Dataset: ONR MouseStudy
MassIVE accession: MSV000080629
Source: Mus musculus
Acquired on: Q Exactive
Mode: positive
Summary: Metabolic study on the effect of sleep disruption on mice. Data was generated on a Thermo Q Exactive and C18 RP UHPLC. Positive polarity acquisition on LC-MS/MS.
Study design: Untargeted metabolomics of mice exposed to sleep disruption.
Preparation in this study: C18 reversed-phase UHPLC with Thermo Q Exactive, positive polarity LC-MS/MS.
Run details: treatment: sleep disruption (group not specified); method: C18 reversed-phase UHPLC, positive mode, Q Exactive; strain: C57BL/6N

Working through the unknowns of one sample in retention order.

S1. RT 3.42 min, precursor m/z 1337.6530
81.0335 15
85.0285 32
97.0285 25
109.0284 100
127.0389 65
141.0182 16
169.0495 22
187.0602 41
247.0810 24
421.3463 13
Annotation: Small ions: 85.0285 C4H5O2+.

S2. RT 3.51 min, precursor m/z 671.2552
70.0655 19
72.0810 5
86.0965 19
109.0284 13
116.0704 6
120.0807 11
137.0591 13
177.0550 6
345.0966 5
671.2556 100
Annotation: Likely formula C35H40N2O10 ([M+Na]+, ion C35H40N2NaO10+). This ion alone may not settle the call. Confidence 0.79.
Assigned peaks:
70.0655 C4H8N+
72.0810 C4H10N+
86.0965 C5H12N+
109.0284 C6H5O2+
116.0704 C5H10NO2+
120.0807 C8H10N+
137.0591 C8H9O2+
177.0550 C10H9O3+
671.2556 precursor

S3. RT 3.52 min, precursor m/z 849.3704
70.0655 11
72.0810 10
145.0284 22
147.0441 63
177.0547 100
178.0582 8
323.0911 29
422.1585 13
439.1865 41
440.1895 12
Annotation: Small ions: 72.0810 C4H10N+, 70.0655 C4H8N+.

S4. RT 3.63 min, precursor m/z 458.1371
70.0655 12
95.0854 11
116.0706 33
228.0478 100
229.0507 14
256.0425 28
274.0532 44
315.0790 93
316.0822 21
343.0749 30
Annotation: Formula candidates: C22H24N3O6S+ 0.21. Small ions: 116.0706 C5H10NO2+, 95.0854 C7H11+, 70.0655 C4H8N+.

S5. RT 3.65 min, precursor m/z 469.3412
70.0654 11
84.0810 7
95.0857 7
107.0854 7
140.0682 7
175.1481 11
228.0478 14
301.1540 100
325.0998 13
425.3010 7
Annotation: Small ions: 107.0854 C8H11+, 95.0857 C7H11+, 84.0810 C5H10N+, 70.0654 C4H8N+.

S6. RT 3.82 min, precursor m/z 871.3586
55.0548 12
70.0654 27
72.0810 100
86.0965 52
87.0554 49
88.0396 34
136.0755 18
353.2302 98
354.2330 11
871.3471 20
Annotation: Tentative composition C47H52N4NaO11+. This ion alone may not settle the call. Confidence 0.51.
Assigned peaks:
55.0548 C4H7+
70.0654 C4H8N+
72.0810 C4H10N+
86.0965 C5H12N+
87.0554 C3H7N2O+
88.0396 C3H6NO2+
136.0755 C8H10NO+
871.3471 precursor

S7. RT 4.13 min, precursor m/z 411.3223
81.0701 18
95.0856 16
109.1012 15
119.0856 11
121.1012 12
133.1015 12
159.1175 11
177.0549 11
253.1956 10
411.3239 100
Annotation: Formula candidates: C23H43N2O4+ 0.58. If right, neutral C23H42N2O4, [M+H]+. Under C23H43N2O4+: assigned ions: 177.0549 C10H9O3+, 159.1175 C12H15+, 133.1015 C10H13+, 121.1012 C9H13+, 119.0856 C9H11+, 109.1012 C8H13+, 95.0856 C7H11+, 81.0701 C6H9+.

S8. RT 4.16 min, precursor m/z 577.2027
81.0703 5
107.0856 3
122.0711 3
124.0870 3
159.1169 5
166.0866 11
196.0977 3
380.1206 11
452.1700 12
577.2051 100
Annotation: Small ions: 159.1169 C12H15+, 107.0856 C8H11+, 81.0703 C6H9+.
